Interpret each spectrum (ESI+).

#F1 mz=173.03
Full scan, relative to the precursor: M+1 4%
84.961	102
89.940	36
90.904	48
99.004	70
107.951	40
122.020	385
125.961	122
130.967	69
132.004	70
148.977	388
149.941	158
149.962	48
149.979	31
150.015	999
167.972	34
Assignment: Likely inorganic or metal-containing ion. (p = 0.80). Observed at 6.1 min. Energy setting: 30.

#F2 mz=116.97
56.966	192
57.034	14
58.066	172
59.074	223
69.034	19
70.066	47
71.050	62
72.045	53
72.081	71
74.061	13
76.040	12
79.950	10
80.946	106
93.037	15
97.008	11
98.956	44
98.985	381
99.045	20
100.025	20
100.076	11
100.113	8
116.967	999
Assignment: Unknown. Observed at 6.0 min. Energy setting: 30.

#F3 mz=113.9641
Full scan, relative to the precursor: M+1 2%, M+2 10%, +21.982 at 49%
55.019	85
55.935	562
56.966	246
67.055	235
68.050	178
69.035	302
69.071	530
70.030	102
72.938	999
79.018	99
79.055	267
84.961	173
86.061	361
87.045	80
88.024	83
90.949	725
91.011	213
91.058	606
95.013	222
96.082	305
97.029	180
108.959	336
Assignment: No confident match or formula. Observed at 6.0 min. Energy setting: 30.

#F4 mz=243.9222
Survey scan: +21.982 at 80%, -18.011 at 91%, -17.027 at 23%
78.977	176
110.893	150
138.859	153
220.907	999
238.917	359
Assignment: Likely inorganic or metal-containing ion. (p = 0.65). Observed at 6.0 min. Energy setting: 30.

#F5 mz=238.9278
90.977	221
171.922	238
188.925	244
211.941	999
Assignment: Likely inorganic or metal-containing ion. (p = 0.65). Observed at 6.0 min. Energy setting: 30.

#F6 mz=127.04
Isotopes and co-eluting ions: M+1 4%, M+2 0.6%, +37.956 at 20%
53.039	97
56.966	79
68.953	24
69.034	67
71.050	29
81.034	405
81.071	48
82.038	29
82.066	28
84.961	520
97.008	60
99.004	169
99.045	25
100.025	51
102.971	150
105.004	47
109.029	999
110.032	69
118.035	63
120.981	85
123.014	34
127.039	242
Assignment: By mass alone: 81.034 C5H5O+, 69.034 C4H5O+, 53.039 C4H5+. Observed at 6.1 min. Energy setting: 30.

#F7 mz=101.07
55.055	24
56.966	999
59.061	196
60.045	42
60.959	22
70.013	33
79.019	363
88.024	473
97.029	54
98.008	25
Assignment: By mass alone: 59.061 C2H7N2+. The spectrum may be mixed. Observed at 6.1 min. Energy setting: 30.

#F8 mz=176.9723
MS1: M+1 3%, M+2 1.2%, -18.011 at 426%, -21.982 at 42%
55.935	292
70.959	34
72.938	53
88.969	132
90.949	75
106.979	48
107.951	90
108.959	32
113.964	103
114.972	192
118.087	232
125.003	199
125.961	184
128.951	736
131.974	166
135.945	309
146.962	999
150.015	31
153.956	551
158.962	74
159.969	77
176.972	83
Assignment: Likely inorganic or metal-containing ion. (p = 0.80). Observed at 6.1 min. Energy setting: 30.

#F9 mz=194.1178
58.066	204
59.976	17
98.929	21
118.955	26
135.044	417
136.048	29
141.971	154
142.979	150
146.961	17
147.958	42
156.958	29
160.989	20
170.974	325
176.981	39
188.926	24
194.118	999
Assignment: By mass alone: 58.066 C3H8N+. The spectrum may be mixed. Observed at 6.0 min. Energy setting: 30.

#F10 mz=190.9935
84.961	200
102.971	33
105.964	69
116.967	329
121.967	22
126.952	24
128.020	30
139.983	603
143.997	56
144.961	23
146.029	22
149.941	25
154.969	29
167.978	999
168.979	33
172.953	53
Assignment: Likely inorganic or metal-containing ion. (p = 0.80). Observed at 6.1 min. Energy setting: 30.

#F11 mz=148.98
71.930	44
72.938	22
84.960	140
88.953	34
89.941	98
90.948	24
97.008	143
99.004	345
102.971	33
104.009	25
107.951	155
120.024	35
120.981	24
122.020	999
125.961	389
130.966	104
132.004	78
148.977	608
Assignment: Likely inorganic or metal-containing ion. (p = 0.80). Observed at 6.1 min. Energy setting: 30.

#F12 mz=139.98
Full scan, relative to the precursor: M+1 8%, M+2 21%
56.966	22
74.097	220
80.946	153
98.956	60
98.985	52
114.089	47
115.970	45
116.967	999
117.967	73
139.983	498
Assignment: Likely inorganic or metal-containing ion. (p = 0.80). Observed at 6.1 min. Energy setting: 30.

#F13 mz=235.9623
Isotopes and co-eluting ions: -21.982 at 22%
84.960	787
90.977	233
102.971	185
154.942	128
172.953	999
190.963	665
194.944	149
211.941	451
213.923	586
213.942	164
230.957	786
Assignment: Likely inorganic or metal-containing ion. (p = 0.80). Observed at 6.1 min. Energy setting: 30.

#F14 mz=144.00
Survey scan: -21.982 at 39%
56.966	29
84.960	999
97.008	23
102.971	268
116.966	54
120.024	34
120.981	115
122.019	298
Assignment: Likely inorganic or metal-containing ion. (p = 0.80). Observed at 6.0 min. Energy setting: 30.

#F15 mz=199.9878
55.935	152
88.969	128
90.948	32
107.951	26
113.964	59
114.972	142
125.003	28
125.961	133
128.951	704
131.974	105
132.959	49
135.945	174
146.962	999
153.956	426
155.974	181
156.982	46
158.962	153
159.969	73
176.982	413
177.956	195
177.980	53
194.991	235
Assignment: Likely inorganic or metal-containing ion. (p = 0.80). Observed at 6.1 min. Energy setting: 30.

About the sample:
Sample origin: Zea mays
Acquired on: Thermo Q Exactive Orbitrap
Study design: Maize plants were grown under different temperature regimes (normal, hot day, hot day and hot night). Developing kernels were sampled at several days after pollination.
Material: Maize kernel
Treatment: control temperature (normal day / normal night)
Time: 16 days after pollination
Method: positive mode
Sample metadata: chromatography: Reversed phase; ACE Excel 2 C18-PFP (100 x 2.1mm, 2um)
Data set: 2014 Biotron Experiment Metabolites
Accession: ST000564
